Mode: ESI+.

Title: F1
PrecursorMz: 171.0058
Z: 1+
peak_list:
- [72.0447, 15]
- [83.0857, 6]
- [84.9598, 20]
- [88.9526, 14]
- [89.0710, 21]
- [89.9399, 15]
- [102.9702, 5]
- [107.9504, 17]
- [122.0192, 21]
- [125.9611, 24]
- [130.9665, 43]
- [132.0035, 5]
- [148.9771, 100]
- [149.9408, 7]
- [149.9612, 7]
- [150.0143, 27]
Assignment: Reads as inorganic or metal-containing ion. Retention 53 s.

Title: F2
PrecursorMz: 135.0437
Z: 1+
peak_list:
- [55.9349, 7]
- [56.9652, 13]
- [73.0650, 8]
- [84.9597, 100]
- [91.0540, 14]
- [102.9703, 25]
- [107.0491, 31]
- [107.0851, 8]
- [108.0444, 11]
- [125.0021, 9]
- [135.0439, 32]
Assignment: Reads as calcium adduct ion (CaC2H11N2O2+). Retention 107 s.

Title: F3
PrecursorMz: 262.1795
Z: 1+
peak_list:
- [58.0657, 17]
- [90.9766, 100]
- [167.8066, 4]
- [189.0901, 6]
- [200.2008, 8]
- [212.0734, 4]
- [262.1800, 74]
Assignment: Ion formula probably C16H24NO2+. The call may need more than this one scan. Retention 125 s.

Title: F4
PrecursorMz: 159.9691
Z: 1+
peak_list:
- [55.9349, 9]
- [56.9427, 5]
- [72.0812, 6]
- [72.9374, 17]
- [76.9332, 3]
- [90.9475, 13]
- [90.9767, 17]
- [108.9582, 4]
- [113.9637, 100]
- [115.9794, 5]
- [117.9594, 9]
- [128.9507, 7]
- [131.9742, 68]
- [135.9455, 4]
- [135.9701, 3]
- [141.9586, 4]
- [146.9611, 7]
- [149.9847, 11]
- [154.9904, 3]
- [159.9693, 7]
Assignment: Reads as inorganic or metal-containing ion. Retention 132 s.

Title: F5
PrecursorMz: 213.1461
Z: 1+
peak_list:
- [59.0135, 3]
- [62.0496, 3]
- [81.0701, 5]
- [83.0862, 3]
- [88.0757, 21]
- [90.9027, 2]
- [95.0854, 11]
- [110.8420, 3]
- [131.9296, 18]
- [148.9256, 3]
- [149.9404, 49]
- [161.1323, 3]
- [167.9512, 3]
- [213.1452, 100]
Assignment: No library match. No confident formula. Retention 134 s.

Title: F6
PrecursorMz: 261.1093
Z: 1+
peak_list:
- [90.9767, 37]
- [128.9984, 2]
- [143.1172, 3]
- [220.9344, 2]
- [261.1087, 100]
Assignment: Ion formula C13H18NaO4+; adduct and structure open. This ion alone may not settle the call. Retention 134 s.

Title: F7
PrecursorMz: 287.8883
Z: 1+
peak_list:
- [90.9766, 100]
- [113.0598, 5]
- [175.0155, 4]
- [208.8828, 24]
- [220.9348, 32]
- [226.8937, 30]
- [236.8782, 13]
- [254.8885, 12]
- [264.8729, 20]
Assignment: Reads as inorganic or metal-containing ion. Retention 136 s.

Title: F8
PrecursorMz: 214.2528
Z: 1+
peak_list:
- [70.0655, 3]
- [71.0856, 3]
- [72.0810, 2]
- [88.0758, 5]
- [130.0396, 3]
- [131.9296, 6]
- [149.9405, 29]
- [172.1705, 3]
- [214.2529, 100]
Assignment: Ion formula probably C14H32N+. Retention 142 s.

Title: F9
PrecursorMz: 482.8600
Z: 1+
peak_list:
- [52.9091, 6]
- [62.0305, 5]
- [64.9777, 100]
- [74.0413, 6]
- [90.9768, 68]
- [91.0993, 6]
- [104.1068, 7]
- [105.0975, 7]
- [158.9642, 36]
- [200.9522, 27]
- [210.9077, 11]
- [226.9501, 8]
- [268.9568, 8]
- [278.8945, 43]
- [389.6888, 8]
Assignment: Reads as inorganic or metal-containing ion. Retention 142 s.

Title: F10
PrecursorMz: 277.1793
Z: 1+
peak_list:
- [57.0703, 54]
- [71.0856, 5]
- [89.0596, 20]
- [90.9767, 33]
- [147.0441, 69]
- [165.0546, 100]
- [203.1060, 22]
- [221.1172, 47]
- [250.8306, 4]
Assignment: [M+H]+ of C17H24O3; a weak lead is 3,5-Di-tert-butyl-4-hydroxycinnamic acid, (E)-, CC(C)(C)c1cc(C=CC(=O)O)cc(C(C)(C)C)c1O or something close to it. Class: Cinnamic acids and derivatives. Retention 148 s.
Peak assignments: 57.0703 C4H9+ | 71.0856 C5H11+ | 147.0441 C9H7O2+ | 165.0546 C9H9O3+ | 203.1060 C13H15O2+ | 221.1172 C13H17O3+
Chance of each structure for C17H24O3 [M+H]+: 3,5-Di-tert-butyl-4-hydroxycinnamic acid, (E)-, CC(C)(C)c1cc(C=CC(=O)O)cc(C(C)(C)C)c1O, p=41% | 6,8-ditert-butyl-2-hydroxy-2,3-dihydrochromen-4-one, CC(C)(C)c1cc2c(c(C(C)(C)C)c1)OC(O)CC2=O, p=4% | none of these, p=55%

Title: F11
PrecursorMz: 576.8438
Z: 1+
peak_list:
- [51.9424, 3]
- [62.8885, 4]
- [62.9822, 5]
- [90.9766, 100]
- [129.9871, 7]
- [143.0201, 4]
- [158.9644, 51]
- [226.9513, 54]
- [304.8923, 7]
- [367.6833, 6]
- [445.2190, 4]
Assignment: Reads as inorganic or metal-containing ion. Retention 151 s.

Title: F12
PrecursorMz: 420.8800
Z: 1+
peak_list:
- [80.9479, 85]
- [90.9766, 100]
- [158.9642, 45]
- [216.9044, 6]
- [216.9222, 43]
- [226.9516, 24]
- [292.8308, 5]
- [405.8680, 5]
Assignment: Reads as inorganic or metal-containing ion. Retention 151 s.

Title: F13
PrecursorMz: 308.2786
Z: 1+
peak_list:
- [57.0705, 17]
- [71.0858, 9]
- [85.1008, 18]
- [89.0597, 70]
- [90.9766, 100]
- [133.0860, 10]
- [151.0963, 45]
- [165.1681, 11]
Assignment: Likely formula C16H34O4 ([M+NH4]+, ion C16H38NO4+). Class: Organooxygen compounds. Retention 153 s.
Peak assignments: 57.0705 C4H9+ | 71.0858 C5H11+ | 85.1008 C6H13+ | 151.0963 C6H15O4+
Chance of each structure for C16H34O4 [M+NH4]+: 2-[2-(2-decoxyethoxy)ethoxy]ethanol, CCCCCCCCCCOCCOCCOCCO, p=49% | 2-[2-[2-(8-methylnonoxy)ethoxy]ethoxy]ethanol, CC(C)CCCCCCCOCCOCCOCCO, p=14% | 2-[2-[2-(3-methylnonoxy)ethoxy]ethoxy]ethanol, CCCCCCC(C)CCOCCOCCOCCO, p=6% | 2-[2-[2-(7-methylnonoxy)ethoxy]ethoxy]ethanol, CCC(C)CCCCCCOCCOCCOCCO, p=4% | none of these, p=27%

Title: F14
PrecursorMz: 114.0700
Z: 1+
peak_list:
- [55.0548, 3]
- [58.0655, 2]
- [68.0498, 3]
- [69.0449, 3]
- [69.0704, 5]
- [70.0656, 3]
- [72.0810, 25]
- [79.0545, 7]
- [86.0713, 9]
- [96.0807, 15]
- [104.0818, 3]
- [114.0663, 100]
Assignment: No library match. No confident formula. Retention 159 s.

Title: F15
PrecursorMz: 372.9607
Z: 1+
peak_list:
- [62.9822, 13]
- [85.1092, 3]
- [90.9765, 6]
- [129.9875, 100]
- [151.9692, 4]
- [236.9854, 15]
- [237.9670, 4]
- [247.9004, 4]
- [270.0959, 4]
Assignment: Reads as inorganic or metal-containing ion. Retention 168 s.

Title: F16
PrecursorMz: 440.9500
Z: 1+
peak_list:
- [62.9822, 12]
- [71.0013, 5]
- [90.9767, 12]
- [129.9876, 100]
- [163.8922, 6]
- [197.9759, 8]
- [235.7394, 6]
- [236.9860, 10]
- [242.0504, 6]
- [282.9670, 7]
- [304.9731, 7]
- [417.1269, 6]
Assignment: Reads as inorganic or metal-containing ion. Retention 170 s.

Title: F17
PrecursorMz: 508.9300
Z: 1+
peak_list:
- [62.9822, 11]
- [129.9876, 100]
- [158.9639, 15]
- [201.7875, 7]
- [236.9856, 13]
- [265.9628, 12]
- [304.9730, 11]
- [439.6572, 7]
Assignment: Reads as inorganic or metal-containing ion. Retention 196 s.

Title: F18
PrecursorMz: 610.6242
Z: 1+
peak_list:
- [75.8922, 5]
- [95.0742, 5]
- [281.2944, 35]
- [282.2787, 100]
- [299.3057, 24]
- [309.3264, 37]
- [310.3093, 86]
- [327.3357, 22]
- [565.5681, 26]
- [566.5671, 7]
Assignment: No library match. Candidate ion formulas, none certain: C38H80N3O2+ (score 0.80, explains 87%). If right, neutral C38H79N3O2, [M+H]+. If C38H80N3O2+: assigned ions: 565.5681 C36H73N2O2+, 327.3357 C20H43N2O+, 310.3093 C20H40NO+, 309.3264 C20H41N2+, 299.3057 C18H39N2O+, 282.2787 C18H36NO+, 281.2944 C18H37N2+. Losses from the precursor: C2H7N to 565.5681. Retention 201 s.

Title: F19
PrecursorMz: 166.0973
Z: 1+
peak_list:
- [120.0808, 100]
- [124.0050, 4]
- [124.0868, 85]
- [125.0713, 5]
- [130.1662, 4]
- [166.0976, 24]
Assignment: Likely formula C8H11N3O ([M+H]+, ion C8H12N3O+). Retention 238 s.

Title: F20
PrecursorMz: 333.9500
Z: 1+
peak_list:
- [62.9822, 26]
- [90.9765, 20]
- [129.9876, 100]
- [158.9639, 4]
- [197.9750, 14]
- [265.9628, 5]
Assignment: Reads as inorganic or metal-containing ion. Retention 341 s.

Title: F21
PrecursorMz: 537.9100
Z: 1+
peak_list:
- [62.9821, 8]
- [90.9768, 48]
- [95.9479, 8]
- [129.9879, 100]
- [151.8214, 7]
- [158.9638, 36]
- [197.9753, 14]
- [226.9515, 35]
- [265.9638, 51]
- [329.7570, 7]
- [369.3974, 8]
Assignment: Reads as inorganic or metal-containing ion. Retention 343 s.

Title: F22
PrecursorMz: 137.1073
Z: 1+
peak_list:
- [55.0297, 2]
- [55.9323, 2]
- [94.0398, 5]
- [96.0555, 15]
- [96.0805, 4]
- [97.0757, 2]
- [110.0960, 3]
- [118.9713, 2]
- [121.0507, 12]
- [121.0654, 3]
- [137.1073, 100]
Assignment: Ion formula probably C8H13N2+. Retention 346 s.

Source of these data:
Instrument: Q Exactive
Run type: blank
Method: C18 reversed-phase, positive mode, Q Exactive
Title: SEED - Hyperbaric
Repository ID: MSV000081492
